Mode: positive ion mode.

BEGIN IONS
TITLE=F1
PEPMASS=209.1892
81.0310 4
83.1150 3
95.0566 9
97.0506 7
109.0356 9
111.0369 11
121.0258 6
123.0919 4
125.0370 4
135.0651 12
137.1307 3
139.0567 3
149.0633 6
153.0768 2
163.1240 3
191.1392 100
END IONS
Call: Ion formula probably C14H25O+. This scan alone may not settle the call. Much of the strong signal is not assigned to this ion. RT = 1498 s

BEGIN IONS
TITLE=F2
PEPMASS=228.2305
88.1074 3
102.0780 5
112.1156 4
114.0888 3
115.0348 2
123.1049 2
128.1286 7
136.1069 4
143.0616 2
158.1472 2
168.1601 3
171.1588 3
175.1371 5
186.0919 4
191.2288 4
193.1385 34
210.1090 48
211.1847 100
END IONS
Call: Ion formula probably C14H30NO+. This scan alone may not settle the call. Much of the strong signal is not assigned to this ion. RT = 1492 s

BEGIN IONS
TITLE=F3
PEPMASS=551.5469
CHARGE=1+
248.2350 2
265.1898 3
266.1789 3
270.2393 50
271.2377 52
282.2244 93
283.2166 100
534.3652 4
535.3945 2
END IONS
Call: Composition C35H71N2O2+; not identified further. This scan alone may not settle the call. RT = 1506 s

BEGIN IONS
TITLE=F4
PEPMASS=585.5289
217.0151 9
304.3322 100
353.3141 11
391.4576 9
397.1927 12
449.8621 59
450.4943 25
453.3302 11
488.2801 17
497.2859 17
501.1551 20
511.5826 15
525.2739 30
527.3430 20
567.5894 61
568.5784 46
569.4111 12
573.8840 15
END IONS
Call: Composition C36H70N2NaO2+; not identified further. This ion alone may not settle the call. Much of the strong signal is not assigned to this ion. RT = 1527 s

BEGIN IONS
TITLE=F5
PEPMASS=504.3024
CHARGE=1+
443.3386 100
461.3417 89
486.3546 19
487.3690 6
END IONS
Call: Ion formula probably C23H48NNaO7P+. This scan alone may not settle the call. Much of the strong signal is not assigned to this ion. RT = 1459 s

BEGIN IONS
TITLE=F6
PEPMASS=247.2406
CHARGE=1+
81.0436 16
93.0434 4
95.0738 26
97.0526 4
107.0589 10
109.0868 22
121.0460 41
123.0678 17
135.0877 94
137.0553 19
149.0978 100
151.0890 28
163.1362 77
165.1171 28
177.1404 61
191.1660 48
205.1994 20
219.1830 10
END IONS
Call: Composition C18H31+; not identified further. This scan alone may not settle the call. Much of the strong signal is not assigned to this ion. RT = 1462 s

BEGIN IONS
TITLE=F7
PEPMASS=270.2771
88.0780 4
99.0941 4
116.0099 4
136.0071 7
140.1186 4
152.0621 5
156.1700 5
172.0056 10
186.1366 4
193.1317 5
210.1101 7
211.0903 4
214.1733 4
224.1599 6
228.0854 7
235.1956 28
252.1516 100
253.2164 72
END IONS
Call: Ion formula probably C17H36NO+. This scan alone may not settle the call. Much of the strong signal is not assigned to this ion. RT = 1485 s

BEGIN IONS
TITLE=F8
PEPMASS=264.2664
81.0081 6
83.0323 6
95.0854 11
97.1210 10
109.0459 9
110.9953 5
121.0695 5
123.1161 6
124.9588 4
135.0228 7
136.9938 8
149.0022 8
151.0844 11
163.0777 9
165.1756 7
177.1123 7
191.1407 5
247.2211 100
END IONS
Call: Composition C18H34N+; not identified further. This ion alone may not settle the call. Much of the strong signal is not assigned to this ion. RT = 1480 s

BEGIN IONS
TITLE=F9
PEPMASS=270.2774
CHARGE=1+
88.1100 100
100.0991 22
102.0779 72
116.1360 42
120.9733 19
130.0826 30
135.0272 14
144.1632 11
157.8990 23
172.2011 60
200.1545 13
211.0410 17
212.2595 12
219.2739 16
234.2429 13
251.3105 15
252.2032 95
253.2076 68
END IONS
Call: Ion formula probably C17H36NO+. RT = 1546 s

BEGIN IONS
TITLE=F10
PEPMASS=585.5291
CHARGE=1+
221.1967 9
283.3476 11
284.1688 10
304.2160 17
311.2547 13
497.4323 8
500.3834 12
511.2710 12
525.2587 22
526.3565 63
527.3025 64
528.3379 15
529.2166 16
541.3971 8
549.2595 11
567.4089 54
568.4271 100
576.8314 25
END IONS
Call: Ion formula probably C36H70N2NaO2+. This ion alone may not settle the call. Much of the strong signal is not assigned to this ion. RT = 1463 s

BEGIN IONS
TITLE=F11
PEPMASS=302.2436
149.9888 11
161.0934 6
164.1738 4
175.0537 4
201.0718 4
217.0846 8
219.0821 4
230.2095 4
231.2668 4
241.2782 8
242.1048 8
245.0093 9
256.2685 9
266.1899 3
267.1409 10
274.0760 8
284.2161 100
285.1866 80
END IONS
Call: Composition C18H33NNaO+; not identified further. This ion alone may not settle the call. Much of the strong signal is not assigned to this ion. RT = 1457 s

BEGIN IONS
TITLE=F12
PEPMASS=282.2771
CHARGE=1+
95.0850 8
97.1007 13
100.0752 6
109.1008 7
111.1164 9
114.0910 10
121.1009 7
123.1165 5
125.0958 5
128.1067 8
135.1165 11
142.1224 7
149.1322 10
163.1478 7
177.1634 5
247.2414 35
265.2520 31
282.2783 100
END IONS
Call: A weak lead: FA 18:1 amide, C18H35NO, [M+H]+. Confidence 0.61. RT = 1546 s.
Assigned peaks: 95.0850 C7H11+ (loss of C11H25NO); 97.1007 C7H13+ (loss of C11H23NO); 100.0752 C5H10NO+ (loss of C13H26); 109.1008 C8H13+ (loss of C10H23NO); 111.1164 C8H15+ (loss of C10H21NO); 114.0910 C6H12NO+ (loss of C12H24); 121.1009 C9H13+ (loss of C9H23NO); 123.1165 C9H15+ (loss of C9H21NO); 125.0958 C8H13O+ (loss of C10H23N); 128.1067 C7H14NO+ (loss of C11H22); 135.1165 C10H15+ (loss of C8H21NO); 142.1224 C8H16NO+ (loss of C10H20); 149.1322 C11H17+ (loss of C7H19NO); 247.2414 C18H31+ (loss of H2O + NH3); 265.2520 C18H33O+ (loss of NH3); 282.2783 C18H36NO+ (precursor)

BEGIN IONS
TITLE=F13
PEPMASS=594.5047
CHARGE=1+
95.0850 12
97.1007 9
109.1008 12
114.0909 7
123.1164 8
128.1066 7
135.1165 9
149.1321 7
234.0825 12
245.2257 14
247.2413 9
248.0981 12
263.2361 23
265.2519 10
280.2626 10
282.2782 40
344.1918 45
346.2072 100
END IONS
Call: By mass alone: 149.1321 C11H17+, 135.1165 C10H15+, 128.1066 C7H14NO+, 123.1164 C9H15+, 109.1008 C8H13+, 97.1007 C7H13+, 95.0850 C7H11+. RT = 1493 s

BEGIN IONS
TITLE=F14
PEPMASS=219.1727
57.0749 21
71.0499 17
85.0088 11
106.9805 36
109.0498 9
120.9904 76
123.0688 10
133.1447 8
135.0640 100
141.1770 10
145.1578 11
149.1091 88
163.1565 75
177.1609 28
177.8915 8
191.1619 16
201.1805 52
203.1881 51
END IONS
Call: Ion formula probably C15H23O+. This scan alone may not settle the call. Much of the strong signal is not assigned to this ion. RT = 1544 s

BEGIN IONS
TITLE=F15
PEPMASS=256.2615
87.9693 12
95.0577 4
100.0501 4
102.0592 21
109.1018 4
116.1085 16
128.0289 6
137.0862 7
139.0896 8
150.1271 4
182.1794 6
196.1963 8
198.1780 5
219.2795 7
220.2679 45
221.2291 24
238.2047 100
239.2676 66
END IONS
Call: Ion formula probably C16H34NO+. This scan alone may not settle the call. Much of the strong signal is not assigned to this ion. RT = 1477 s

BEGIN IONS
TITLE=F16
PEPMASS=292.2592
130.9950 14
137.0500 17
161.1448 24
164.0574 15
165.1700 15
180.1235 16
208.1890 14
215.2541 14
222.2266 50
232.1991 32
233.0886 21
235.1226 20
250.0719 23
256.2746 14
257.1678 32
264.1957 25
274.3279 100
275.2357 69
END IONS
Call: Ion formula probably C17H35NNaO+. This ion alone may not settle the call. Much of the strong signal is not assigned to this ion. RT = 1516 s

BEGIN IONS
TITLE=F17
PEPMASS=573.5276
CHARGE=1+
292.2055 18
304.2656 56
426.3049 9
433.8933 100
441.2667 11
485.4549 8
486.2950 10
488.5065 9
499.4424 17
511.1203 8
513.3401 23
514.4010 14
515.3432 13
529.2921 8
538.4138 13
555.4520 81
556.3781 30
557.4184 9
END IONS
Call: Composition C35H70N2NaO2+; not identified further. This ion alone may not settle the call. RT = 1514 s

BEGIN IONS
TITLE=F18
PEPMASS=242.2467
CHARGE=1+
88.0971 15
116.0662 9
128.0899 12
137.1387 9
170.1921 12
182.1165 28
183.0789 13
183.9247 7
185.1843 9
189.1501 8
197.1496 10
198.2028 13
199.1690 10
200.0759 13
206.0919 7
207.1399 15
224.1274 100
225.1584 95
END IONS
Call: Ion formula probably C15H32NO+. This scan alone may not settle the call. Much of the strong signal is not assigned to this ion. RT = 1456 s

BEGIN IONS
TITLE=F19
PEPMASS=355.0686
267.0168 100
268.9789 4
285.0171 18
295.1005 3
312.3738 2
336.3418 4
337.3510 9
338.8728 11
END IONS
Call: Likely siloxane background ion. This scan alone may not settle the call. Confidence 0.93. RT = 1495 s

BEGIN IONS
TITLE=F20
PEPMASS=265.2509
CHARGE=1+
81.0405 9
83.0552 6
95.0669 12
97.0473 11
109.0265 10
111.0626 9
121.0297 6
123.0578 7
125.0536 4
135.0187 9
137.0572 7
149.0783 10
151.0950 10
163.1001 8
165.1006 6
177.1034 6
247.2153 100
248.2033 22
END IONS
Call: Composition C18H33O+; not identified further. This scan alone may not settle the call. Much of the strong signal is not assigned to this ion. RT = 1529 s

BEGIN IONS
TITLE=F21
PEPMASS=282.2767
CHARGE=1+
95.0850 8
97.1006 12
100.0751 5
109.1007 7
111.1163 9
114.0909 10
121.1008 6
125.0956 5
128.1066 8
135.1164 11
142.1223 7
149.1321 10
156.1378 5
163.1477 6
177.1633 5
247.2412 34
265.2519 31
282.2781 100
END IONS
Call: A weak lead: FA 18:1 amide, C18H35NO, [M+H]+. Confidence 0.61. RT = 1480 s.
Assigned peaks: 95.0850 C7H11+ (loss of C11H25NO); 97.1006 C7H13+ (loss of C11H23NO); 100.0751 C5H10NO+ (loss of C13H26); 109.1007 C8H13+ (loss of C10H23NO); 111.1163 C8H15+ (loss of C10H21NO); 114.0909 C6H12NO+ (loss of C12H24); 121.1008 C9H13+ (loss of C9H23NO); 125.0956 C8H13O+ (loss of C10H23N); 128.1066 C7H14NO+ (loss of C11H22); 135.1164 C10H15+ (loss of C8H21NO); 142.1223 C8H16NO+ (loss of C10H20); 149.1321 C11H17+ (loss of C7H19NO); 156.1378 C9H18NO+ (loss of C9H18); 247.2412 C18H31+ (loss of H2O + NH3); 265.2519 C18H33O+ (loss of NH3); 282.2781 C18H36NO+ (precursor)

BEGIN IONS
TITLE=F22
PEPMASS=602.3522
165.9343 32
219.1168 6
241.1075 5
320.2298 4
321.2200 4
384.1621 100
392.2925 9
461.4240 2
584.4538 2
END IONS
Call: Composition C34H49N3NaO5+; not identified further. This scan alone may not settle the call. RT = 1540 s

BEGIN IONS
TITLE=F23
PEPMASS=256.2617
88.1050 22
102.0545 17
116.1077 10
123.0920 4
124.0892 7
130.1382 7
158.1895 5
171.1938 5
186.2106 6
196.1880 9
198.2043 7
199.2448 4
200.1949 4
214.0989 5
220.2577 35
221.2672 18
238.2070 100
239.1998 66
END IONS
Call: Ion formula probably C16H34NO+. Much of the strong signal is not assigned to this ion. RT = 1541 s

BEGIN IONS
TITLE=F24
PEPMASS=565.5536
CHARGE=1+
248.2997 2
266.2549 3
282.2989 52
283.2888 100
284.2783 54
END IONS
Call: Ion formula probably C36H71N2O2+. The selected precursor is its M+2 isotope peak. RT = 1528 s

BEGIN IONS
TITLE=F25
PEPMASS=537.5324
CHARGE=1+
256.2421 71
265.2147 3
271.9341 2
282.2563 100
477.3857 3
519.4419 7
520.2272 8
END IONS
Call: Ion formula probably C34H69N2O2+. This scan alone may not settle the call. RT = 1469 s

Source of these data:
Species: Homo sapiens
Mass spectrometer: LTQ Orbitrap Velos
Study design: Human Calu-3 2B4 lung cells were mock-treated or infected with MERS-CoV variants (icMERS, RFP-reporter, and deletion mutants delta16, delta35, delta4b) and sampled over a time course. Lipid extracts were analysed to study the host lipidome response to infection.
Sample metadata: time: 3 hours; material: Calu-3 2B4 cells; method: lipidomics, positive mode; treatment: MERS-CoV delta16 mutant infection
Dataset: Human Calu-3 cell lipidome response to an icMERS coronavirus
